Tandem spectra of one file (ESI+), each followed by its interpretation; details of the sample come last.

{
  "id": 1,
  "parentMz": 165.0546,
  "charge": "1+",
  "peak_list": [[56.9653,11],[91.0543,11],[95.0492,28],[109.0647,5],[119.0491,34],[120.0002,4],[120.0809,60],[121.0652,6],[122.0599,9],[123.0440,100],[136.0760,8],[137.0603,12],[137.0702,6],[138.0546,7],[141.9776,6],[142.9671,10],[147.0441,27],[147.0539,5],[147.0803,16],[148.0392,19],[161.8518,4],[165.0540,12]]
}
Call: Losses from the precursor: H2O to 147.0441, CO to 137.0603, C2H2O to 123.0440, CH2O2 to 119.0491. Fragments with one fitting formula: 137.0603 C8H9O2+, 123.0440 C7H7O2+, 121.0652 C8H9O+, 95.0492 C6H7O+, 91.0543 C7H7+. RT 0.5 min.

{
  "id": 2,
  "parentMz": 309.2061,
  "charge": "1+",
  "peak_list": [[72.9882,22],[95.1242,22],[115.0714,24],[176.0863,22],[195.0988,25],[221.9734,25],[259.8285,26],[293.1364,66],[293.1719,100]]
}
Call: Composition C18H29O4+; not identified further. This scan alone may not settle the call. Some main peaks are unassigned, so the spectrum may be mixed. RT 3.4 min.

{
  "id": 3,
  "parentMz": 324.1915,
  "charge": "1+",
  "peak_list": [[55.0549,8,"C4H7+"],[163.0868,8,"C9H11N2O+"],[181.0971,100,"C9H13N2O2+"],[184.1340,7,"C10H18NO2+"]]
}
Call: Ion formula probably C16H26N3O4+. RT 2.6 min.
Possible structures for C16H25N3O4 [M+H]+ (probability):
- O=C1NC2(CCCC2)C(=O)N1CCN1CCOC2(CCOC2)C1 12%
- other 88%

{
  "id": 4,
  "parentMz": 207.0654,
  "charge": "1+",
  "peak_list": [[70.0178,6],[80.9600,7],[84.0828,7],[84.9598,38],[91.0543,7,"C7H7+"],[105.0706,8,"C8H9+"],[119.0492,20,"C8H7O+"],[128.0787,7],[133.0654,8,"C9H9O+"],[143.9971,8],[147.0443,18,"C9H7O2+"],[149.0595,9,"C9H9O2+"],[151.0752,9,"C9H11O2+"],[164.0471,34,"C9H8O3+•"],[179.0703,27,"C10H11O3+"],[192.0424,10,"C10H8O4+•"],[207.0652,100,"C11H11O4+ (precursor)"]]
}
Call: Ion C11H11O4+, likely [M+H]+ of C11H10O4; structure open. RT 5.4 min.

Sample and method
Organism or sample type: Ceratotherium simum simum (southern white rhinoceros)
Mass spectrometer: Q Exactive
Study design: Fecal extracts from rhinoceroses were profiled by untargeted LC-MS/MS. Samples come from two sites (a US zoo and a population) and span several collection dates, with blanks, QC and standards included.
Latitude and longitude as deposited: 32.88 N, 117.23 W
Material: feces
Method: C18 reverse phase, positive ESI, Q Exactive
Setting: zoo
Health: healthy
Sex: female
Extract: methanol-water (1:1)
Data set: SD Zoo - Rhino fecal samples 2019
Repository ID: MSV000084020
